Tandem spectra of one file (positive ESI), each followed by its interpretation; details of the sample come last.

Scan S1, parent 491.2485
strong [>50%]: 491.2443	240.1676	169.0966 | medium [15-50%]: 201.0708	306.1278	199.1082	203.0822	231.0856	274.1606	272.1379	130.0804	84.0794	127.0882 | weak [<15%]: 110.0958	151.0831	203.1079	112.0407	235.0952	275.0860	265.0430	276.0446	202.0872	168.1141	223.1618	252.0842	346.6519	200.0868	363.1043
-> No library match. No formula scored well. Small ions: 127.0882 C6H11N2O+, 112.0407 C5H6NO2+. It comes off at 37 s.

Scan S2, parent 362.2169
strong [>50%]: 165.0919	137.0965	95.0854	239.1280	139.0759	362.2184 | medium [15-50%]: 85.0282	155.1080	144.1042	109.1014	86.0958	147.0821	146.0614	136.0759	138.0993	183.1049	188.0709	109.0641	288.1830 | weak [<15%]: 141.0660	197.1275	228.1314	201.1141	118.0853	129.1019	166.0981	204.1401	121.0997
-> Peaks explained: 165.0919 C10H13O2+, 155.1080 C9H15O2+, 139.0759 C8H11O2+, 137.0965 C9H13O+, 95.0854 C7H11+, 85.0282 C4H5O2+. Likely the lipid CAR 10:1;O3 (C17H31NO7, [M+H]+). It comes off at 108 s.

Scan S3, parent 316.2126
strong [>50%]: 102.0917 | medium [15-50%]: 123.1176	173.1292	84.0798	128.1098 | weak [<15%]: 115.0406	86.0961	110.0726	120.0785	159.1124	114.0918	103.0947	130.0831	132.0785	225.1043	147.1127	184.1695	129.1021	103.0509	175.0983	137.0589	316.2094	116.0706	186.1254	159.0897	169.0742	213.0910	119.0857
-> Ion formula probably C16H30NO5+. This scan alone may not settle the call. It comes off at 108 s.
Candidates for C16H29NO5 [M+H]+, with the chance of each: COC(=O)CCC(=O)OCCN1C(C)(C)CC(O)CC1(C)C (22%); C=C(CC(=O)OC)OOCCN1C(C)(C)CC(O)CC1(C)C (4%); COC(=O)CCC(=O)OCCN1C(C)(C)CCC(O)C1(C)C (3%); none of these (71%)

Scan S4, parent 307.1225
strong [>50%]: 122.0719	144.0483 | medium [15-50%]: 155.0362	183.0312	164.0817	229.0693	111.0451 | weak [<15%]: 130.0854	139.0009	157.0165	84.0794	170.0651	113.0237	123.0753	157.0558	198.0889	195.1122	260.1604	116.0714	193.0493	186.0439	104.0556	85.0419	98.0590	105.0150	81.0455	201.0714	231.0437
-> Ion formula probably C14H19N4O2S+. This scan alone may not settle the call. It comes off at 40 s.
Candidates for C14H19N4O2S [M]+, with the chance of each: CC(=O)OCCc1sc[n+](Cc2cnc(C)nc2N)c1C (25%); CC(=O)Nc1ccc(C[n+]2csc(CCO)c2C)c(N)n1 (9%); none of these (66%)

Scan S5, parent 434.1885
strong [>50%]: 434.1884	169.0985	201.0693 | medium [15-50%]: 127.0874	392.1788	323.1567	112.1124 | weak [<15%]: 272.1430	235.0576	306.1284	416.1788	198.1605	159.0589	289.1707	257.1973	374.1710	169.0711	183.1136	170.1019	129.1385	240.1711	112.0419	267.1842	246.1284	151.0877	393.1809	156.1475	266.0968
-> Peaks explained: 392.1788 C15H30N5O3S2+, 169.0985 C8H13N2O2+, 127.0874 C6H11N2O+. C17H32N5O4S2+; most likely C17H31N5O4S2 as [M+H]+. No structure assigned. It comes off at 38 s.

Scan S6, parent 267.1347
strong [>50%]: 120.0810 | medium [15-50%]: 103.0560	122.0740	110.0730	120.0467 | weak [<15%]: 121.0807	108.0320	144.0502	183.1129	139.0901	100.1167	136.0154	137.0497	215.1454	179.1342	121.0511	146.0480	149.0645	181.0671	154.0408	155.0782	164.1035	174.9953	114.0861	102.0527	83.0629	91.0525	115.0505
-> C13H19N2O4+; most likely C13H18N2O4 as [M+H]+. No structure assigned. This scan alone may not settle the call. It comes off at 43 s.

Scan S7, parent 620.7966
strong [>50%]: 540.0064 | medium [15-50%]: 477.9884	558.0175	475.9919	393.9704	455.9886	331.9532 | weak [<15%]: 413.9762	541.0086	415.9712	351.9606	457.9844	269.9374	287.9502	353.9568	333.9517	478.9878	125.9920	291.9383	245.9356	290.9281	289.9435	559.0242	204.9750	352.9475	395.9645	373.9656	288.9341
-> Likely inorganic or metal-containing ion. It comes off at 76 s.

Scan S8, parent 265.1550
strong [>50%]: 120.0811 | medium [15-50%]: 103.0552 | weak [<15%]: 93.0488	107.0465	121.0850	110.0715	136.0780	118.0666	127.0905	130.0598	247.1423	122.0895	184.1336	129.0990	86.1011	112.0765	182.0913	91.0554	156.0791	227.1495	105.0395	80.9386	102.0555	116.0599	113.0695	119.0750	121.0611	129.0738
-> C14H21N2O3+; most likely C14H20N2O3 as [M+H]+. No structure assigned. Likely class: Carboxylic acids and derivatives. It comes off at 102 s.

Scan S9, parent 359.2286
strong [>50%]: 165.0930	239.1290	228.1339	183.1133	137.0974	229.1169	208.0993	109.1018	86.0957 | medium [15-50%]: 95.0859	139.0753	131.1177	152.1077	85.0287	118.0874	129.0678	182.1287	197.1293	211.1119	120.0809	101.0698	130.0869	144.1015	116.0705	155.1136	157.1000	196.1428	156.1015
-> C16H31N4O5+; most likely C16H30N4O5 as [M+H]+. No structure assigned. This scan alone may not settle the call. It comes off at 109 s.
Candidates for C16H30N4O5 [M+H]+, with the chance of each: Ile-Gln-Val, CCC(C)C(N)C(=O)NC(CCC(N)=O)C(=O)NC(C(=O)O)C(C)C (17%); Leu-Gln-Val, CC(C)CC(N)C(=O)NC(CCC(N)=O)C(=O)NC(C(=O)O)C(C)C (8%); none of these (75%)

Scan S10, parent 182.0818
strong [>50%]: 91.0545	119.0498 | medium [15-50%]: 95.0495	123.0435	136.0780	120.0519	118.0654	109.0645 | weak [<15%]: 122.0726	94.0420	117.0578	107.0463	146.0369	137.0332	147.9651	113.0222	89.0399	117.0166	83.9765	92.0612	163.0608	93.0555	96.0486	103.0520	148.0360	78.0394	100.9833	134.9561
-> Assigned ions: 123.0435 C7H7O2+, 119.0498 C8H7O+, 118.0654 C8H8N+, 109.0645 C7H9O+, 95.0495 C6H7O+, 91.0545 C7H7+. Tentatively Tyrosine, NC(Cc1ccc(O)cc1)C(=O)O (C9H11NO3, [M+H]+). Likely class: Carboxylic acids and derivatives. It comes off at 25 s.
Candidates for C9H11NO3 [M+H]+, with the chance of each: Tyrosine, NC(Cc1ccc(O)cc1)C(=O)O (58%); none of these (42%)

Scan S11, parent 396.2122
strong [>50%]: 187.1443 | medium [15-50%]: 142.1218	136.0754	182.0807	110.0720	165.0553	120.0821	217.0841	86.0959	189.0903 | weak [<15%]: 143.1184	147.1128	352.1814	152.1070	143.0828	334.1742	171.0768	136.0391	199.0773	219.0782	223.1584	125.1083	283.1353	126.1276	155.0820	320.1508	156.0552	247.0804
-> Ion formula probably C19H30N3O6+. It comes off at 109 s.
Candidates for C19H29N3O6 [M+H]+, with the chance of each: Thr-Ile-Tyr, CCC(C)C(NC(=O)C(N)C(C)O)C(=O)NC(Cc1ccc(O)cc1)C(=O)O (8%); Thr-Leu-Tyr, CC(C)CC(NC(=O)C(N)C(C)O)C(=O)NC(Cc1ccc(O)cc1)C(=O)O (4%); Leu-Thr-Tyr, CC(C)CC(N)C(=O)NC(C(=O)NC(Cc1ccc(O)cc1)C(=O)O)C(C)O (4%); none of these (84%)

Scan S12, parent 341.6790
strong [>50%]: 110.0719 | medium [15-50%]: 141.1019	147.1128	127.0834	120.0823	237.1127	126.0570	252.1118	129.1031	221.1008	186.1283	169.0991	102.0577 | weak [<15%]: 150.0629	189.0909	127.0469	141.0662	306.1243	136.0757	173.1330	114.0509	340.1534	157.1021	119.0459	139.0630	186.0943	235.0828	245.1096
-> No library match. No formula scored well. Small ions: 120.0823 C8H10N+. Commonly read as 120.0823 (phenylalanine immonium), though other structures fit. It comes off at 106 s.

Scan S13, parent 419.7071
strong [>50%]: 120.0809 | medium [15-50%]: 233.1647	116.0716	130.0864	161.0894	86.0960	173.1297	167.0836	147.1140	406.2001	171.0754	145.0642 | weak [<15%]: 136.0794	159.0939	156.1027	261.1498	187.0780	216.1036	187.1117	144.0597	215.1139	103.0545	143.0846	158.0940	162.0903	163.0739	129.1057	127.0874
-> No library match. No formula scored well. Small ions: 120.0809 C8H10N+, 116.0716 C5H10NO2+, 103.0545 C8H7+, 86.0960 C5H12N+. Commonly read as 120.0809 (phenylalanine immonium), 86.0960 (leucine or isoleucine immonium), though other structures fit. It comes off at 104 s.

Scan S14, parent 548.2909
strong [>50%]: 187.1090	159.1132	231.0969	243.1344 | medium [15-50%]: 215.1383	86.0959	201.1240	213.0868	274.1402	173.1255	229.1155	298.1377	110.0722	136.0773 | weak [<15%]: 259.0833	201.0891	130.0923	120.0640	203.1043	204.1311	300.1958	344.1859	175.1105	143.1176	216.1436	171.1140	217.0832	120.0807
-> C23H42N5O10+; most likely C23H41N5O10 as [M+H]+. No structure assigned. This scan alone may not settle the call. It comes off at 109 s.
Candidates for C23H41N5O10 [M+H]+, with the chance of each: CC(C)CC(NC(=O)C(NC(=O)C(N)CO)C(C)C)C(=O)NC(CCC(=O)O)C(=O)NC(C(=O)O)C(C)O (in silico) (11%); none of these (89%)

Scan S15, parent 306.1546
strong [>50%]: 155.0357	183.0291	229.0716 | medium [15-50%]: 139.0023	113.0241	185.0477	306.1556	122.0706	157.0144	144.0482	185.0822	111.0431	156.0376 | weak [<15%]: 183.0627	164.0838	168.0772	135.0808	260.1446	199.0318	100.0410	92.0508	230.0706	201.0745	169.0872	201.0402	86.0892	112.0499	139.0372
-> Fragment formulas: 229.0716 C10H13O6+, 185.0822 C9H13O4+, 157.0144 C6H5O5+, 135.0808 C9H11O+, 113.0241 C5H5O3+, 92.0508 C6H6N+. Ion formula probably C13H24NO7+. It comes off at 43 s.

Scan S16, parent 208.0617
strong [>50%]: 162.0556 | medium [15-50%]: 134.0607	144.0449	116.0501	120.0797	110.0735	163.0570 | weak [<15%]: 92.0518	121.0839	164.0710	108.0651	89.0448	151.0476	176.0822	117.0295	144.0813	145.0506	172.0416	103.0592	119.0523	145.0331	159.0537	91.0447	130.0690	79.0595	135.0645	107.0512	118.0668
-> Ion formula C10H10NO4+; adduct and structure open. This scan alone may not settle the call. It comes off at 105 s.
Candidates for C10H9NO4 [M+H]+, with the chance of each: JS-1, O=C(O)C1Cc2cc(O)c(O)cc2C=N1 (7%); 2-methyl-5,6-dioxo-1,3-dihydroindole-2-carboxylic acid, CC1(C(=O)O)CC2=CC(=O)C(=O)C=C2N1 (3%); none of these (90%)

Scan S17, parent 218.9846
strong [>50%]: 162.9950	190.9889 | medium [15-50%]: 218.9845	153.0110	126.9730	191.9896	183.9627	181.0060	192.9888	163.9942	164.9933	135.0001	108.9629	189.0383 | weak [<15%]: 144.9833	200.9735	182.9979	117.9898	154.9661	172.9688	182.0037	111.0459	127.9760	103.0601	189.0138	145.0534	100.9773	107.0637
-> Assigned ions: 162.9950 C9H4ClO+, 135.0001 C8H4Cl+. Ion formula probably C11H4ClO3+. Some main peaks are unassigned, so the spectrum may be mixed. It comes off at 22 s.

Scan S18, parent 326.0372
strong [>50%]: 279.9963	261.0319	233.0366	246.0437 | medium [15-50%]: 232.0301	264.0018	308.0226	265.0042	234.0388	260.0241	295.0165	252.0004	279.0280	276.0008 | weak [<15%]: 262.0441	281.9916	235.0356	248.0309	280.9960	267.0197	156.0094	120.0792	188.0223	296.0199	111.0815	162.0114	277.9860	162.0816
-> Likely Urothion, CSc1c(C(O)CO)sc2nc3nc(N)[nH]c(=O)c3nc12 (C11H11N5O3S2, [M+H]+). Likely class: Pteridines and derivatives. It comes off at 97 s.
Candidates for C11H11N5O3S2 [M+H]+, with the chance of each: Urothion, CSc1c(C(O)CO)sc2nc3nc(N)[nH]c(=O)c3nc12 (75%); none of these (25%)

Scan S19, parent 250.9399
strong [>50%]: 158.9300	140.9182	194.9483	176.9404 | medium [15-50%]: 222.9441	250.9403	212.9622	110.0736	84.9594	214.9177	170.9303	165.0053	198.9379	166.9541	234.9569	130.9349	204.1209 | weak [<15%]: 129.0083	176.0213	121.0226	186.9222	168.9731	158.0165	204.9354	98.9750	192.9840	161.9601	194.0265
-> Likely inorganic or metal-containing ion. It comes off at 22 s.

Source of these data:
Species: Mus musculus
Acquired on: impact
Material: feces
Genotype: ApoE knockout
Dataset: ApoE-Knockout Mice Hypoxia Antibiotics
Accession: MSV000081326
